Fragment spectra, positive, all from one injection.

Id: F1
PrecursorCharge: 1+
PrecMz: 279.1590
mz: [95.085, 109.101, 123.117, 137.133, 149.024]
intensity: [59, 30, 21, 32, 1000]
ion: ["C7H11+", null, null, null, "C8H5O3+"]
Interpretation: Tentatively Dibutyl phthalate, CCCCOC(=O)c1ccccc1C(=O)OCCCC or a related isomer (C16H22O4, [M+H]+). Class: Benzene and substituted derivatives. Retention time: 698 s.
Structure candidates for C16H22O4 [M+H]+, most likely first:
- Dibutyl phthalate, CCCCOC(=O)c1ccccc1C(=O)OCCCC (0.52)
- Diisobutyl phthalate, CC(C)COC(=O)c1ccccc1C(=O)OCC(C)C (0.07)
- MEHP, CCCCC(CC)COC(=O)c1ccccc1C(=O)O (0.05)
- other (0.36)

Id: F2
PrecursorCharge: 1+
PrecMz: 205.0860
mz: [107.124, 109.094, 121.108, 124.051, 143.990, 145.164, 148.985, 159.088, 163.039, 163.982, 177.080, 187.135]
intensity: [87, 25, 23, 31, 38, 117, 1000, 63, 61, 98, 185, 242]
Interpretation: Best ion formula, uncertain: C12H13O3+. A better scan would help confirm this. Much of the strong signal is not assigned to this ion. Retention time: 722 s.

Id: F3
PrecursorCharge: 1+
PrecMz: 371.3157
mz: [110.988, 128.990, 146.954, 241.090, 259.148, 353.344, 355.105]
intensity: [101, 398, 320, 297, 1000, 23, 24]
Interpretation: Ion formula C22H43O4+; adduct and structure open. A better scan would help confirm this. Much of the strong signal is not assigned to this ion. Retention time: 719 s.

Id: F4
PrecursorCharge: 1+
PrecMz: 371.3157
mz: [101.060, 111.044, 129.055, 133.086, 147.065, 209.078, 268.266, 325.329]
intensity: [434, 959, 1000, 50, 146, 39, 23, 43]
ion: ["C5H9O2+", "C6H7O2+", "C6H9O3+", null, "C6H11O4+", null, null, null]
Interpretation: Tentatively Di(2-ethylhexyl) adipate, CCCCC(CC)COC(=O)CCCCC(=O)OCC(CC)CCCC (C22H42O4, [M+H]+). Class: Fatty Acyls. Retention time: 718 s.
Structure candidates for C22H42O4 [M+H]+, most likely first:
- Di(2-ethylhexyl) adipate, CCCCC(CC)COC(=O)CCCCC(=O)OCC(CC)CCCC (0.67)
- Dioctyl adipate, CCCCCCCCOC(=O)CCCCC(=O)OCCCCCCCC (0.11)
- other (0.22)

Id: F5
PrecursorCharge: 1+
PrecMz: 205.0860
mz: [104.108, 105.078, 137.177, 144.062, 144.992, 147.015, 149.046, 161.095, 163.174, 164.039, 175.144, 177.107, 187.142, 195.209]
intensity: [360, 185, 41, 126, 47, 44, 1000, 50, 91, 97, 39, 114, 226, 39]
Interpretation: Reads as siloxane background ion. A better scan would help confirm this. Retention time: 662 s.

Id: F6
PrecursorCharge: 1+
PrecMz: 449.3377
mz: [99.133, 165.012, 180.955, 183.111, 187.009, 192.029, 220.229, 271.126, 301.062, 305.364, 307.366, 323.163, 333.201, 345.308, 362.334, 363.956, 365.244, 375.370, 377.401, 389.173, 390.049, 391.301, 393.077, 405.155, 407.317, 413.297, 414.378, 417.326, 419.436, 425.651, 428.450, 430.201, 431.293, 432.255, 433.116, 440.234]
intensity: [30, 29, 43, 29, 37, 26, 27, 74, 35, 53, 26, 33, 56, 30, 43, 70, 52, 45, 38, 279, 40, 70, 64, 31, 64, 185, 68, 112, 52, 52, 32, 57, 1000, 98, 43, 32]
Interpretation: Best ion formula, uncertain: C26H45N2O4+. A better scan would help confirm this. Much of the strong signal is not assigned to this ion. Retention time: 714 s.

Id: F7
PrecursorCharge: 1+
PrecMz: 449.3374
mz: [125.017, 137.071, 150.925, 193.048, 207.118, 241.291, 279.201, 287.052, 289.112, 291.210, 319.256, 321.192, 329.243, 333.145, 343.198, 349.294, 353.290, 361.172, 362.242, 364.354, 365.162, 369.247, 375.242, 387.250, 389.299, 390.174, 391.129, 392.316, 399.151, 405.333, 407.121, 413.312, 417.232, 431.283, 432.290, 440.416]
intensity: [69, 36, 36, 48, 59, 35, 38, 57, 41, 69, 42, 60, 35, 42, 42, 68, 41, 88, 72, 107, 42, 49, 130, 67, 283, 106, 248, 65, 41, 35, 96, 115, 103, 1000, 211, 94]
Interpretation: Best ion formula, uncertain: C26H45N2O4+. A better scan would help confirm this. Much of the strong signal is not assigned to this ion. Retention time: 690 s.

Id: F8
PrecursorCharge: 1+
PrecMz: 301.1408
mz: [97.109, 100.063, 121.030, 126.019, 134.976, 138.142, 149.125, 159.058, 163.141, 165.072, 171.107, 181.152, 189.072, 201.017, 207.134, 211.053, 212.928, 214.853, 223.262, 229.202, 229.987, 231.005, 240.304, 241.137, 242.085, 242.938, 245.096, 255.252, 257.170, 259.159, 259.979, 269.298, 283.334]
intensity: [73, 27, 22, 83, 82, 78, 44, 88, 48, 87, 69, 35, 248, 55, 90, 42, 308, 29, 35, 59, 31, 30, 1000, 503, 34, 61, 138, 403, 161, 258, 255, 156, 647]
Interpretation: Best ion formula, uncertain: C16H22NaO4+. A better scan would help confirm this. Much of the strong signal is not assigned to this ion. Retention time: 698 s.

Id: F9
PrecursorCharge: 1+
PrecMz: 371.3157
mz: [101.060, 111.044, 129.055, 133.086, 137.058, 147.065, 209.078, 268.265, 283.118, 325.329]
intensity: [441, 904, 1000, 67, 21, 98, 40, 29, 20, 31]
ion: ["C5H9O2+", "C6H7O2+", "C6H9O3+", null, null, "C6H11O4+", null, null, null, null]
Interpretation: Tentatively Di(2-ethylhexyl) adipate, CCCCC(CC)COC(=O)CCCCC(=O)OCC(CC)CCCC (C22H42O4, [M+H]+). Class: Fatty Acyls. Retention time: 695 s.
Structure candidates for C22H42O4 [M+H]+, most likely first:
- Di(2-ethylhexyl) adipate, CCCCC(CC)COC(=O)CCCCC(=O)OCC(CC)CCCC (0.67)
- Dioctyl adipate, CCCCCCCCOC(=O)CCCCC(=O)OCCCCCCCC (0.11)
- other (0.22)

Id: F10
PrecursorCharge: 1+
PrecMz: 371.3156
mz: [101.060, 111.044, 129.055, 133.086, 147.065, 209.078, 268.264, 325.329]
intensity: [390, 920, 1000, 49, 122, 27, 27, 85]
ion: ["C5H9O2+", "C6H7O2+", "C6H9O3+", null, "C6H11O4+", null, null, null]
Interpretation: Tentatively Di(2-ethylhexyl) adipate, CCCCC(CC)COC(=O)CCCCC(=O)OCC(CC)CCCC (C22H42O4, [M+H]+). Class: Fatty Acyls. Retention time: 704 s.
Structure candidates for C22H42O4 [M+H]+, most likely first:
- Di(2-ethylhexyl) adipate, CCCCC(CC)COC(=O)CCCCC(=O)OCC(CC)CCCC (0.67)
- Dioctyl adipate, CCCCCCCCOC(=O)CCCCC(=O)OCCCCCCCC (0.11)
- other (0.22)

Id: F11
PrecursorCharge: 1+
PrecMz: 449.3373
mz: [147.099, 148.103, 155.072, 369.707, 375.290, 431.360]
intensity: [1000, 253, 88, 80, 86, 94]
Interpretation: Best ion formula, uncertain: C26H45N2O4+. A better scan would help confirm this. Much of the strong signal is not assigned to this ion. Retention time: 700 s.

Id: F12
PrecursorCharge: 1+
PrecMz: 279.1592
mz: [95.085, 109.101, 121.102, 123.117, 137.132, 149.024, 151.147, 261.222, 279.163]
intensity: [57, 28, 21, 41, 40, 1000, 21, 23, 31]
ion: ["C7H11+", null, null, "C9H15+", "C10H17+", "C8H5O3+", null, null, "precursor"]
Interpretation: Tentatively Dibutyl phthalate, CCCCOC(=O)c1ccccc1C(=O)OCCCC or a related isomer (C16H22O4, [M+H]+). Class: Benzene and substituted derivatives. Retention time: 724 s.
Structure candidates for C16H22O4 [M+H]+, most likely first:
- Dibutyl phthalate, CCCCOC(=O)c1ccccc1C(=O)OCCCC (0.51)
- Diisobutyl phthalate, CC(C)COC(=O)c1ccccc1C(=O)OCC(C)C (0.07)
- MEHP, CCCCC(CC)COC(=O)c1ccccc1C(=O)O (0.05)
- other (0.37)

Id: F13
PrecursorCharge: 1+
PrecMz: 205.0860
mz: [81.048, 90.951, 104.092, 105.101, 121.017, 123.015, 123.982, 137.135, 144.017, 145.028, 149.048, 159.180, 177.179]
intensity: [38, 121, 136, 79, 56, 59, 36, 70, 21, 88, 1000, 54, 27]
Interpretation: Best ion formula, uncertain: C12H13O3+. A better scan would help confirm this. Much of the strong signal is not assigned to this ion. Retention time: 702 s.

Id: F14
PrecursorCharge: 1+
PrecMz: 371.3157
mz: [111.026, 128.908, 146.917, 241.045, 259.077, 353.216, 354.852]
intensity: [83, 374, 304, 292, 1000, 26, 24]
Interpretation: Ion formula C22H43O4+; adduct and structure open. A better scan would help confirm this. Much of the strong signal is not assigned to this ion. Retention time: 696 s.

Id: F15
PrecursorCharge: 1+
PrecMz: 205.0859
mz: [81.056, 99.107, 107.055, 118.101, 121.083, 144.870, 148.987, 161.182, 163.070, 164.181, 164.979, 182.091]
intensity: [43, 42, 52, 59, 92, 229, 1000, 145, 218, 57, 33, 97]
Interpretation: Best ion formula, uncertain: C12H13O3+. A better scan would help confirm this. Much of the strong signal is not assigned to this ion. Retention time: 648 s.

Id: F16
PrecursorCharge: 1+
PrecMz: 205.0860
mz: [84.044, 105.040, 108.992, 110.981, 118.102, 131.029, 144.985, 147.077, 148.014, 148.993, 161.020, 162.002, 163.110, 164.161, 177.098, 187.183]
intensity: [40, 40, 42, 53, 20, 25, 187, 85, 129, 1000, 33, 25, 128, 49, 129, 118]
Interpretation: Best ion formula, uncertain: C12H13O3+. A better scan would help confirm this. Much of the strong signal is not assigned to this ion. Retention time: 686 s.

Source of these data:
Organism: Homo sapiens
Instrument: LTQ Velos ETD
Study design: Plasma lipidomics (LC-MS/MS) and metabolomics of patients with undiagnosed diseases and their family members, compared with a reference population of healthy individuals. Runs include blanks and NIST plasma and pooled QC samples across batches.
Material: blood plasma
Clinical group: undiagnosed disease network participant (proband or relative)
Method: LC-MS/MS lipidomics, positive mode
Dataset: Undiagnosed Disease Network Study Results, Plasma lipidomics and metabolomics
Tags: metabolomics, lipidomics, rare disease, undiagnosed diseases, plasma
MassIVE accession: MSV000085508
